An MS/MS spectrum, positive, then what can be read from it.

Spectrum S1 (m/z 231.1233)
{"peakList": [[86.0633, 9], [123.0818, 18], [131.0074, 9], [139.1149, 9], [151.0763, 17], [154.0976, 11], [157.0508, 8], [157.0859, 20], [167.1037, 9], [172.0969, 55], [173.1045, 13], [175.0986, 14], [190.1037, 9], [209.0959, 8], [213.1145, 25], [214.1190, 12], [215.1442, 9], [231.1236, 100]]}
Best ion formula, uncertain: C11H19O5+. A better scan would help confirm this. RT 3.0 min.

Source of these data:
Listed for the study as a whole: Homo sapiens, environmental samples
MS platform: maXis
Preparation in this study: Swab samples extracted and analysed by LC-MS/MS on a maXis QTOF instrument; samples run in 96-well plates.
Material: house floor surface
Dataset: Amazon skin and environmental samples
Tags: Amazon, skin, environment
